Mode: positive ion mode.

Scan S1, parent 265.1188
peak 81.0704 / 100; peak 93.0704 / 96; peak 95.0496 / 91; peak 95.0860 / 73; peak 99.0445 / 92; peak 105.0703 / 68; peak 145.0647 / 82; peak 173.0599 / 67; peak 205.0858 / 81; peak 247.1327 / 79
Likely Phenylacetylglutamine, NC(=O)CCC(NC(=O)Cc1ccccc1)C(=O)O (C13H16N2O4, [M+H]+). This scan alone may not settle the call. Retention 4.9 min.
Ranked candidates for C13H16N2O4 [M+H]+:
  Phenylacetylglutamine, NC(=O)CCC(NC(=O)Cc1ccccc1)C(=O)O, p=73%
  2-amino-5-oxo-5-[(2-phenylacetyl)amino]pentanoic acid, NC(CCC(=O)NC(=O)Cc1ccccc1)C(=O)O, p=3%
  none of these, p=24%
Annotated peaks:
  205.0858 C12H13O3+ (CH4N2O lost)
  173.0599 C11H9O2+ (C2H8N2O2 lost)
  145.0647 C10H9O+
  105.0703 C8H9+
  99.0445 C5H7O2+
  95.0860 C7H11+
  95.0496 C6H7O+
  93.0704 C7H9+ (piece *Cc1ccccc1)
  81.0704 C6H9+

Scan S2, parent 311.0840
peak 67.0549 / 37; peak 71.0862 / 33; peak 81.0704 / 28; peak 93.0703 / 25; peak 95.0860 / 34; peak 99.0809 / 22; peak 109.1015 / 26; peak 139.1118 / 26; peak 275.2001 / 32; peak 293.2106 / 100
Best ion formula, uncertain: C12H15N4O4S+. This scan alone may not settle the call. Retention 4.9 min.
Annotated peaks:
  139.1118 C9H15O+
  109.1015 C8H13+
  99.0809 C6H11O+
  95.0860 C7H11+
  93.0703 C7H9+
  81.0704 C6H9+
  71.0862 C5H11+
  67.0549 C5H7+

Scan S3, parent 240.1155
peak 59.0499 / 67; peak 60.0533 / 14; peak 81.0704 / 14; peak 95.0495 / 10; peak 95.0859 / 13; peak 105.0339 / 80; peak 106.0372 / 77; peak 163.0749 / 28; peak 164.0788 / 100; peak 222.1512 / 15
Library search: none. No formula scored well. Low-mass fragments fit 95.0859 C7H11+, 81.0704 C6H9+, 59.0499 C3H7O+. Retention 4.9 min.

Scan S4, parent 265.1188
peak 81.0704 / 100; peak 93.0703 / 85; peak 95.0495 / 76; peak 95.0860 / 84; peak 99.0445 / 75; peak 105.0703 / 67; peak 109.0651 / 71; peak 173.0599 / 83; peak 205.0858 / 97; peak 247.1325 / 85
Best ion formula, uncertain: C13H17N2O4+. Retention 4.9 min.
Annotated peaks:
  205.0858 C12H13O3+ (CH4N2O lost)
  173.0599 C11H9O2+ (C2H8N2O2 lost)
  109.0651 C7H9O+
  105.0703 C8H9+
  99.0445 C5H7O2+
  95.0860 C7H11+
  95.0495 C6H7O+
  93.0703 C7H9+
  81.0704 C6H9+

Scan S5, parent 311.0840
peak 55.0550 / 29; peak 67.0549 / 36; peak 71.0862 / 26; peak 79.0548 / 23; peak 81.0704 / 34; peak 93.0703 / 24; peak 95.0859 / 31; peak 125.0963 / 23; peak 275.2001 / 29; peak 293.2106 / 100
Best ion formula, uncertain: C12H15N4O4S+. This scan alone may not settle the call. Retention 4.9 min.
Annotated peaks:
  125.0963 C8H13O+
  95.0859 C7H11+
  93.0703 C7H9+
  81.0704 C6H9+
  79.0548 C6H7+
  71.0862 C5H11+
  67.0549 C5H7+
  55.0550 C4H7+

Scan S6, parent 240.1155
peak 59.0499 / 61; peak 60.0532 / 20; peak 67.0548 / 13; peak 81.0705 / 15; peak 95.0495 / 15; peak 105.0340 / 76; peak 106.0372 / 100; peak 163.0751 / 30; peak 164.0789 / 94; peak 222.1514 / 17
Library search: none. No formula scored well. Low-mass fragments fit 81.0705 C6H9+, 67.0548 C5H7+, 59.0499 C3H7O+. Retention 4.9 min.

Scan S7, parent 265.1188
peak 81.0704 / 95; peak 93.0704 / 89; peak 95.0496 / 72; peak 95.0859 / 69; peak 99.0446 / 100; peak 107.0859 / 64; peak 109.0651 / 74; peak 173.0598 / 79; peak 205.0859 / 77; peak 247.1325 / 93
Likely Phenylacetylglutamine, NC(=O)CCC(NC(=O)Cc1ccccc1)C(=O)O (C13H16N2O4, [M+H]+). This scan alone may not settle the call. Retention 4.9 min.
Ranked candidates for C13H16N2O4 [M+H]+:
  Phenylacetylglutamine, NC(=O)CCC(NC(=O)Cc1ccccc1)C(=O)O, p=73%
  2-amino-5-oxo-5-[(2-phenylacetyl)amino]pentanoic acid, NC(CCC(=O)NC(=O)Cc1ccccc1)C(=O)O, p=3%
  none of these, p=24%
Annotated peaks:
  205.0859 C12H13O3+ (CH4N2O lost)
  173.0598 C11H9O2+ (C2H8N2O2 lost)
  109.0651 C7H9O+
  107.0859 C8H11+
  99.0446 C5H7O2+
  95.0859 C7H11+
  95.0496 C6H7O+
  93.0704 C7H9+ (piece *Cc1ccccc1)
  81.0704 C6H9+

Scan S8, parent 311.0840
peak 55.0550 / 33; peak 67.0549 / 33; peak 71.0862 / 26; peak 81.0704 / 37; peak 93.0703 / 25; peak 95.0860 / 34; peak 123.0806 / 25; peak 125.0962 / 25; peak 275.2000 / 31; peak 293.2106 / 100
Best ion formula, uncertain: C12H15N4O4S+. This scan alone may not settle the call. Retention 4.9 min.
Annotated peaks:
  125.0962 C8H13O+
  123.0806 C8H11O+
  95.0860 C7H11+
  93.0703 C7H9+
  81.0704 C6H9+
  71.0862 C5H11+
  67.0549 C5H7+
  55.0550 C4H7+

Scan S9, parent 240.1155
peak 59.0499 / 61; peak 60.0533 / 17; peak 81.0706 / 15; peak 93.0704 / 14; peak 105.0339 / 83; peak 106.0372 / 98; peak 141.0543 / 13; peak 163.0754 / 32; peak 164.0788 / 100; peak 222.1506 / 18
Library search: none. No formula scored well. Low-mass fragments fit 93.0704 C7H9+, 81.0706 C6H9+, 59.0499 C3H7O+. Retention 4.9 min.

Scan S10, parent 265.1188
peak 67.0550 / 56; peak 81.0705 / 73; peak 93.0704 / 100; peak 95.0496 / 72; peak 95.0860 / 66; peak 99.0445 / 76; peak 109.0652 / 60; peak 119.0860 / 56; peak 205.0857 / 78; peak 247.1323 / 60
Likely Phenylacetylglutamine, NC(=O)CCC(NC(=O)Cc1ccccc1)C(=O)O (C13H16N2O4, [M+H]+). This scan alone may not settle the call. Retention 4.9 min.
Ranked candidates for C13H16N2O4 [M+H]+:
  Phenylacetylglutamine, NC(=O)CCC(NC(=O)Cc1ccccc1)C(=O)O, p=75%
  none of these, p=25%
Annotated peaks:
  205.0857 C12H13O3+ (CH4N2O lost)
  119.0860 C9H11+
  109.0652 C7H9O+
  99.0445 C5H7O2+
  95.0860 C7H11+
  95.0496 C6H7O+
  93.0704 C7H9+ (piece *Cc1ccccc1)
  81.0705 C6H9+
  67.0550 C5H7+

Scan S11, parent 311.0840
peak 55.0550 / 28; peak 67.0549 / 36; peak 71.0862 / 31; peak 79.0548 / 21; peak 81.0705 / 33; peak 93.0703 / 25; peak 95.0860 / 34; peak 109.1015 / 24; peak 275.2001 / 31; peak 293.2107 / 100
Best ion formula, uncertain: C12H15N4O4S+. This scan alone may not settle the call. Retention 4.9 min.
Annotated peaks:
  109.1015 C8H13+
  95.0860 C7H11+
  93.0703 C7H9+
  81.0705 C6H9+
  79.0548 C6H7+
  71.0862 C5H11+
  67.0549 C5H7+
  55.0550 C4H7+

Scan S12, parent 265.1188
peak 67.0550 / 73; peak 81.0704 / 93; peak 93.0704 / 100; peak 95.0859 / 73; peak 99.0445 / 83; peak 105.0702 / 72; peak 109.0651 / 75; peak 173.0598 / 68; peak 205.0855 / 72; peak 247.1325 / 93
Likely Phenylacetylglutamine, NC(=O)CCC(NC(=O)Cc1ccccc1)C(=O)O (C13H16N2O4, [M+H]+). This scan alone may not settle the call. Retention 4.9 min.
Ranked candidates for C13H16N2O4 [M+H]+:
  Phenylacetylglutamine, NC(=O)CCC(NC(=O)Cc1ccccc1)C(=O)O, p=75%
  none of these, p=25%
Annotated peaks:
  205.0855 C12H13O3+ (CH4N2O lost)
  173.0598 C11H9O2+ (C2H8N2O2 lost)
  109.0651 C7H9O+
  105.0702 C8H9+
  99.0445 C5H7O2+
  95.0859 C7H11+
  93.0704 C7H9+ (piece *Cc1ccccc1)
  81.0704 C6H9+
  67.0550 C5H7+

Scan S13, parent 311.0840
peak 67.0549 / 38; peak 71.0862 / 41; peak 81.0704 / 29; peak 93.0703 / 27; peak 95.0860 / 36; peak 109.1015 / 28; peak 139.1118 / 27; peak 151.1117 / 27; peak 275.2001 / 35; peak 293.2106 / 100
Best ion formula, uncertain: C12H15N4O4S+. This scan alone may not settle the call. Retention 4.9 min.
Annotated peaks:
  151.1117 C10H15O+
  139.1118 C9H15O+
  109.1015 C8H13+
  95.0860 C7H11+
  93.0703 C7H9+
  81.0704 C6H9+
  71.0862 C5H11+
  67.0549 C5H7+

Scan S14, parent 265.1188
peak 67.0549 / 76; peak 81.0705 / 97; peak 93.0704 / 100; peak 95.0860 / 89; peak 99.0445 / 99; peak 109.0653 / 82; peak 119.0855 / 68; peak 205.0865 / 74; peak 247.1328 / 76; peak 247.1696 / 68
Likely Phenylacetylglutamine, NC(=O)CCC(NC(=O)Cc1ccccc1)C(=O)O (C13H16N2O4, [M+H]+). Likely class: Carboxylic acids and derivatives. This scan alone may not settle the call. Retention 4.9 min.
Ranked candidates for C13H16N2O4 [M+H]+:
  Phenylacetylglutamine, NC(=O)CCC(NC(=O)Cc1ccccc1)C(=O)O, p=75%
  none of these, p=25%
Annotated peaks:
  205.0865 C12H13O3+ (CH4N2O lost)
  119.0855 C9H11+
  109.0653 C7H9O+
  99.0445 C5H7O2+
  95.0860 C7H11+
  93.0704 C7H9+ (piece *Cc1ccccc1)
  81.0705 C6H9+
  67.0549 C5H7+

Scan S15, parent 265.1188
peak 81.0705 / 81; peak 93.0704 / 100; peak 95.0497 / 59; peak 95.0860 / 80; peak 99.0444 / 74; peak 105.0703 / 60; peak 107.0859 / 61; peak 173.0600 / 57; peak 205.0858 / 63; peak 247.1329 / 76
Likely Phenylacetylglutamine, NC(=O)CCC(NC(=O)Cc1ccccc1)C(=O)O (C13H16N2O4, [M+H]+). This scan alone may not settle the call. Retention 4.9 min.
Ranked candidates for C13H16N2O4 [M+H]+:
  Phenylacetylglutamine, NC(=O)CCC(NC(=O)Cc1ccccc1)C(=O)O, p=75%
  none of these, p=25%
Annotated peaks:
  205.0858 C12H13O3+ (CH4N2O lost)
  173.0600 C11H9O2+ (C2H8N2O2 lost)
  107.0859 C8H11+
  105.0703 C8H9+
  99.0444 C5H7O2+
  95.0860 C7H11+
  95.0497 C6H7O+
  93.0704 C7H9+ (piece *Cc1ccccc1)
  81.0705 C6H9+

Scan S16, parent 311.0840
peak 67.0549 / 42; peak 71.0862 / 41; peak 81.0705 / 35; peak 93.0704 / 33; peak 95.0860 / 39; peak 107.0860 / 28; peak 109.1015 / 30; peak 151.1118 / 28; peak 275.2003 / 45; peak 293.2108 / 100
Best ion formula, uncertain: C12H15N4O4S+. This scan alone may not settle the call. Retention 4.9 min.
Ranked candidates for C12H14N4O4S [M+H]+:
  Sulfadimethoxine, COc1cc(NS(=O)(=O)c2ccc(N)cc2)nc(OC)n1, p=24%
  Sulfadoxine, COc1ncnc(NS(=O)(=O)c2ccc(N)cc2)c1OC, p=5%
  none of these, p=71%
Annotated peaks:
  151.1118 C10H15O+
  109.1015 C8H13+
  107.0860 C8H11+
  95.0860 C7H11+
  93.0704 C7H9+
  81.0705 C6H9+
  71.0862 C5H11+
  67.0549 C5H7+

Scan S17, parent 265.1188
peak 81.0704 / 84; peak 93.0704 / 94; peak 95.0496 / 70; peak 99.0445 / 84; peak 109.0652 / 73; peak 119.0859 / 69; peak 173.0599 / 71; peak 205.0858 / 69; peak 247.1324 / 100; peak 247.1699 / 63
Composition C13H17N2O4+; not identified further. This scan alone may not settle the call. Retention 4.9 min.
Annotated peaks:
  205.0858 C12H13O3+ (CH4N2O lost)
  173.0599 C11H9O2+ (C2H8N2O2 lost)
  119.0859 C9H11+
  109.0652 C7H9O+
  99.0445 C5H7O2+
  95.0496 C6H7O+
  93.0704 C7H9+
  81.0704 C6H9+

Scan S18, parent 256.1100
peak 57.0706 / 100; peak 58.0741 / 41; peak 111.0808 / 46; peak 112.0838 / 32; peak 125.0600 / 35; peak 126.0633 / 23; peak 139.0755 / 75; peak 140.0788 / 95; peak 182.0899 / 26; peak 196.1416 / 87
Best ion formula, uncertain: C13H19ClNO2+. This scan alone may not settle the call. Retention 4.9 min.
Annotated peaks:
  139.0755 C8H11O2+
  125.0600 C7H9O2+
  111.0808 C7H11O+
  57.0706 C4H9+

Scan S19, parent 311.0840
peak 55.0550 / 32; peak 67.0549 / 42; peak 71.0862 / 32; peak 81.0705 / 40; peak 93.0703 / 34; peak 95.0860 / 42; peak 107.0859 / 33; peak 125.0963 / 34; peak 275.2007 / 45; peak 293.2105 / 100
Best ion formula, uncertain: C12H15N4O4S+. This scan alone may not settle the call. Retention 4.9 min.
Annotated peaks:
  125.0963 C8H13O+
  107.0859 C8H11+
  95.0860 C7H11+
  93.0703 C7H9+
  81.0705 C6H9+
  71.0862 C5H11+
  67.0549 C5H7+
  55.0550 C4H7+

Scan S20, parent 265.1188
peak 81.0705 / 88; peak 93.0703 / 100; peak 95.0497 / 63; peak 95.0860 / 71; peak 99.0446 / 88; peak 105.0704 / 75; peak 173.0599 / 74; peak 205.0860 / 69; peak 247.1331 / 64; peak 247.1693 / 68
Likely Phenylacetylglutamine, NC(=O)CCC(NC(=O)Cc1ccccc1)C(=O)O (C13H16N2O4, [M+H]+). This scan alone may not settle the call. Retention 5.0 min.
Ranked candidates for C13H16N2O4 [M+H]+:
  Phenylacetylglutamine, NC(=O)CCC(NC(=O)Cc1ccccc1)C(=O)O, p=73%
  none of these, p=27%
Annotated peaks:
  205.0860 C12H13O3+ (CH4N2O lost)
  173.0599 C11H9O2+ (C2H8N2O2 lost)
  105.0704 C8H9+
  99.0446 C5H7O2+
  95.0860 C7H11+
  95.0497 C6H7O+
  93.0703 C7H9+ (piece *Cc1ccccc1)
  81.0705 C6H9+

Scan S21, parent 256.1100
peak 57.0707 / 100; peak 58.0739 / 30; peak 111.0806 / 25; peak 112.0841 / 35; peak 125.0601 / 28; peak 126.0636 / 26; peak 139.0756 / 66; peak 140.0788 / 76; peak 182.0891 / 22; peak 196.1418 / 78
Best ion formula, uncertain: C13H19ClNO2+. This scan alone may not settle the call. Retention 5.0 min.
Annotated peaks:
  139.0756 C8H11O2+
  125.0601 C7H9O2+
  111.0806 C7H11O+
  57.0707 C4H9+

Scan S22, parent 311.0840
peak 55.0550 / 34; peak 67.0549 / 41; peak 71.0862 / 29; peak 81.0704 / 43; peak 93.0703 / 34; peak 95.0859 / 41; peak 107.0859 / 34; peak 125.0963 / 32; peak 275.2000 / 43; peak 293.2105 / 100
Best ion formula, uncertain: C12H15N4O4S+. This scan alone may not settle the call. Retention 5.0 min.
Ranked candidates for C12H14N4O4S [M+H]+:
  Sulfadimethoxine, COc1cc(NS(=O)(=O)c2ccc(N)cc2)nc(OC)n1, p=24%
  Sulfadoxine, COc1ncnc(NS(=O)(=O)c2ccc(N)cc2)c1OC, p=5%
  none of these, p=71%
Annotated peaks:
  125.0963 C8H13O+
  107.0859 C8H11+
  95.0859 C7H11+
  93.0703 C7H9+
  81.0704 C6H9+
  71.0862 C5H11+
  67.0549 C5H7+
  55.0550 C4H7+

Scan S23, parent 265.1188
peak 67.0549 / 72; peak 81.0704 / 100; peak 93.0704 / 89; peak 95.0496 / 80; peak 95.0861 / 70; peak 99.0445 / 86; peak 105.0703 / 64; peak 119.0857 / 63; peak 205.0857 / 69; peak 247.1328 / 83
Likely Phenylacetylglutamine, NC(=O)CCC(NC(=O)Cc1ccccc1)C(=O)O (C13H16N2O4, [M+H]+). This scan alone may not settle the call. Retention 5.0 min.
Ranked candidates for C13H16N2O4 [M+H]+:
  Phenylacetylglutamine, NC(=O)CCC(NC(=O)Cc1ccccc1)C(=O)O, p=73%
  none of these, p=27%
Annotated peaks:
  205.0857 C12H13O3+ (CH4N2O lost)
  119.0857 C9H11+
  105.0703 C8H9+
  99.0445 C5H7O2+
  95.0861 C7H11+
  95.0496 C6H7O+
  93.0704 C7H9+ (piece *Cc1ccccc1)
  81.0704 C6H9+
  67.0549 C5H7+

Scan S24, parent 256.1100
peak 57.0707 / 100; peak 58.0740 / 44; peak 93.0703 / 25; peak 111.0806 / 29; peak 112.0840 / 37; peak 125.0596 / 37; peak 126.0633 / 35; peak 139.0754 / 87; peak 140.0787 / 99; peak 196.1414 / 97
Best ion formula, uncertain: C13H19ClNO2+. This scan alone may not settle the call. Retention 5.0 min.
Annotated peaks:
  139.0754 C8H11O2+
  125.0596 C7H9O2+
  111.0806 C7H11O+
  93.0703 C7H9+
  57.0707 C4H9+

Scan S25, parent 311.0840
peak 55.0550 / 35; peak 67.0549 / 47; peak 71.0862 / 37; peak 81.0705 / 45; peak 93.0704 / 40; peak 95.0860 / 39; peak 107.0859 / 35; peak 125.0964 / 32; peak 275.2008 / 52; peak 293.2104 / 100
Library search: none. No formula scored well. Low-mass fragments fit 107.0859 C8H11+, 95.0860 C7H11+, 93.0704 C7H9+, 81.0705 C6H9+, 71.0862 C5H11+, 67.0549 C5H7+, 55.0550 C4H7+. Retention 5.0 min.

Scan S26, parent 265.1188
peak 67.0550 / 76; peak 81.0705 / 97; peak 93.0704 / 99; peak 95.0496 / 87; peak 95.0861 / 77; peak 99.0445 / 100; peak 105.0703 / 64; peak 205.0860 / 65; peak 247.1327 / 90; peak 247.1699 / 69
Likely Phenylacetylglutamine, NC(=O)CCC(NC(=O)Cc1ccccc1)C(=O)O (C13H16N2O4, [M+H]+). This scan alone may not settle the call. Retention 5.0 min.
Ranked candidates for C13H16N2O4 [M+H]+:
  Phenylacetylglutamine, NC(=O)CCC(NC(=O)Cc1ccccc1)C(=O)O, p=73%
  none of these, p=27%
Annotated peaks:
  205.0860 C12H13O3+ (CH4N2O lost)
  105.0703 C8H9+
  99.0445 C5H7O2+
  95.0861 C7H11+
  95.0496 C6H7O+
  93.0704 C7H9+ (piece *Cc1ccccc1)
  81.0705 C6H9+
  67.0550 C5H7+

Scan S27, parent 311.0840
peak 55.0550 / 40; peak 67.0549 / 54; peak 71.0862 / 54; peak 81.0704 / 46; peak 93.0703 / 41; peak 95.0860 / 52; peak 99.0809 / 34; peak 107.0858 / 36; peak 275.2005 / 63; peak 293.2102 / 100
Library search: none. No formula scored well. Low-mass fragments fit 107.0858 C8H11+, 95.0860 C7H11+, 93.0703 C7H9+, 81.0704 C6H9+, 71.0862 C5H11+, 67.0549 C5H7+, 55.0550 C4H7+. Retention 5.0 min.

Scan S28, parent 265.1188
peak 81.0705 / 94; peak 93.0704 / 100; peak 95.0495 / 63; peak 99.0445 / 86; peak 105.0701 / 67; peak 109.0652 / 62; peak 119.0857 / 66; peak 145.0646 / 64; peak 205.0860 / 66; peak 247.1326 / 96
Likely Phenylacetylglutamine, NC(=O)CCC(NC(=O)Cc1ccccc1)C(=O)O (C13H16N2O4, [M+H]+). This scan alone may not settle the call. Retention 5.0 min.
Ranked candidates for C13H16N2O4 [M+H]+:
  Phenylacetylglutamine, NC(=O)CCC(NC(=O)Cc1ccccc1)C(=O)O, p=73%
  none of these, p=27%
Annotated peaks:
  205.0860 C12H13O3+ (CH4N2O lost)
  145.0646 C10H9O+
  119.0857 C9H11+
  109.0652 C7H9O+
  105.0701 C8H9+
  99.0445 C5H7O2+
  95.0495 C6H7O+
  93.0704 C7H9+ (piece *Cc1ccccc1)
  81.0705 C6H9+

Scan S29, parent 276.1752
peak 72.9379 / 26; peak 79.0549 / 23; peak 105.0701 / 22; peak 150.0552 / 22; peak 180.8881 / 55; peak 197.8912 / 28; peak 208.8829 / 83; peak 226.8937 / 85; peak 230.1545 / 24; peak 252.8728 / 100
Best ion formula, uncertain: C20H22N+. This scan alone may not settle the call. Much of the strong signal is not assigned to this ion. Retention 5.0 min.

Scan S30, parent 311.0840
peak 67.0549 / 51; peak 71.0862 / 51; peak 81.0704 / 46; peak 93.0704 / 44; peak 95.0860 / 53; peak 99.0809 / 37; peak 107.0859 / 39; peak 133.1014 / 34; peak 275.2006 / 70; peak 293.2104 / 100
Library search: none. No formula scored well. Low-mass fragments fit 107.0859 C8H11+, 95.0860 C7H11+, 93.0704 C7H9+, 81.0704 C6H9+, 71.0862 C5H11+, 67.0549 C5H7+. Retention 5.0 min.

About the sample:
Source given for the study: chemicals
Mass spectrometer: Q Exactive Plus
Dose: 0.00001 uM
Time: 10080 min
Setting: Metal surface
Material: cyclobenzaprine
Data set: Swabbing Project Massive Documents data
Keywords: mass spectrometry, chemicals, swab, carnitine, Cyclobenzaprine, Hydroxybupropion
